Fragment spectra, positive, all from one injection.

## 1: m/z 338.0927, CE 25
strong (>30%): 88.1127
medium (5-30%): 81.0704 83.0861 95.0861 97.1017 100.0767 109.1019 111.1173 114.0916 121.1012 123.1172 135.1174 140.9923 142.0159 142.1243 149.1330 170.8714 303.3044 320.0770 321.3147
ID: By mass alone: 135.1174 C10H15+, 123.1172 C9H15+, 121.1012 C9H13+, 114.0916 C6H12NO+, 111.1173 C8H15+, 109.1019 C8H13+, 100.0767 C5H10NO+, 97.1017 C7H13+, 95.0861 C7H11+, 88.1127 C5H14N+, 83.0861 C6H11+, 81.0704 C6H9+. Formula: undetermined. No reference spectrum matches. The spectrum may be mixed. Retention time: 13.3 min.

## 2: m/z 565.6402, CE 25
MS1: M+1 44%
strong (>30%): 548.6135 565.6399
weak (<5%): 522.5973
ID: Likely formula C38H80N2 ([M+H]+, ion C38H81N2+). Retention time: 13.3 min.

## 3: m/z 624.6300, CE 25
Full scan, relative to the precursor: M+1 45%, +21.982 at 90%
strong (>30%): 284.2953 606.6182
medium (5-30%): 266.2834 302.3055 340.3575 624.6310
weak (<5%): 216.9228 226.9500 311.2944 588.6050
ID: Ion formula C40H82NO3+; adduct and structure open. Retention time: 13.3 min.

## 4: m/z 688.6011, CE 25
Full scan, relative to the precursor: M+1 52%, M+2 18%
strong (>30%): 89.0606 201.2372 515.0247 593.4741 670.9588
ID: Ion formula C42H83KNO3+; adduct and structure open. This ion alone may not settle the call. Some main peaks are unassigned, so the spectrum may be mixed. Retention time: 13.4 min.

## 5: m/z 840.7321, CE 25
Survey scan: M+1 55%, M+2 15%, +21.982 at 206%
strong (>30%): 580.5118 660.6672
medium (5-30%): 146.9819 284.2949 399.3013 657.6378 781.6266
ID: Tentatively the lipid HexCer 44:1;O2 (C50H97NO8, [M+H]+). Retention time: 13.4 min.

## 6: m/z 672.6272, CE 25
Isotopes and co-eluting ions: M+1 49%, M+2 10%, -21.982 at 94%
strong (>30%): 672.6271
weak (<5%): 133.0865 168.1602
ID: Ion formula C42H83NNaO3+; adduct and structure open. This ion alone may not settle the call. Retention time: 13.4 min.

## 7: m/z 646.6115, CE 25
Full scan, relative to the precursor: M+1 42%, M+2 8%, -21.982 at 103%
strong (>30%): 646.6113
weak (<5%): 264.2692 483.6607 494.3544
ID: Tentatively the lipid Cer 40:0;O2 (C40H81NO3, [M+Na]+). This ion alone may not settle the call. Retention time: 13.4 min.
Peak formulas, by exact mass: 646.6113 = C40H81NNaO3+ precursor; 264.2692 = C18H34N+

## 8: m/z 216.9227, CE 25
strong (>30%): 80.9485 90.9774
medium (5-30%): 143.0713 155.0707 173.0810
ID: Likely inorganic or metal-containing ion. Retention time: 13.4 min.

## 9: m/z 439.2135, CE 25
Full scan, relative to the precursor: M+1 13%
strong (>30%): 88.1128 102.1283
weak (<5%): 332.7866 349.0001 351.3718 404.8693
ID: By mass alone: 102.1283 C6H16N+, 88.1128 C5H14N+. Formula: undetermined. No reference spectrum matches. Retention time: 13.4 min.

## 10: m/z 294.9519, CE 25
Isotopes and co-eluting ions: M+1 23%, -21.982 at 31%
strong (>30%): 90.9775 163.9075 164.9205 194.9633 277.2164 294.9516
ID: Likely inorganic or metal-containing ion. Retention time: 13.4 min.

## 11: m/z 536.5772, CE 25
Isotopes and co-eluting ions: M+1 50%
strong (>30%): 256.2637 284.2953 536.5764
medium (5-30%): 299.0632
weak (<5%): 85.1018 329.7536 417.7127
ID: Ion formula probably C36H74NO+. Retention time: 13.4 min.

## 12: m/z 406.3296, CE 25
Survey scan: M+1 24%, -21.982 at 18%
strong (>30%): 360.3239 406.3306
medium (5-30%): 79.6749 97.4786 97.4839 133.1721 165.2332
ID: Ion formula probably C23H45NNaO3+. A better scan would help confirm this. Retention time: 13.5 min.

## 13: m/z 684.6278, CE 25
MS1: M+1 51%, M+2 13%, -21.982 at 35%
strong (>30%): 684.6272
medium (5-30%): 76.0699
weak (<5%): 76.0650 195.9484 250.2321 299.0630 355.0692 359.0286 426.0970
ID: Likely siloxane background ion. A better scan would help confirm this. Retention time: 13.5 min.

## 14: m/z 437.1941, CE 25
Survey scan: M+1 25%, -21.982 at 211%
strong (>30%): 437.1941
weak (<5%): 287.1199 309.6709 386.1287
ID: Ion formula probably C24H30NaO6+. This ion alone may not settle the call. Retention time: 13.5 min.

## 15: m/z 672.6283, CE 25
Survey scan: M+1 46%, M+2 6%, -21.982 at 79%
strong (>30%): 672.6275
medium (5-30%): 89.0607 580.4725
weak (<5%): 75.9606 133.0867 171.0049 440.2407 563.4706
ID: Ion formula C42H83NNaO3+; adduct and structure open. This ion alone may not settle the call. Retention time: 13.5 min.

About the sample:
Organism: Homo sapiens
Mass spectrometer: Thermo Q Exactive Orbitrap
Sample: blank or medium control
Material: renal cancer cells
Method: positive ion mode
Strain: RCC4
Medium: DMEM with 10% fetal bovine serum
Genotype: control shRNA (shNC)
Extract: methanol-chloroform lipid extraction
Dataset: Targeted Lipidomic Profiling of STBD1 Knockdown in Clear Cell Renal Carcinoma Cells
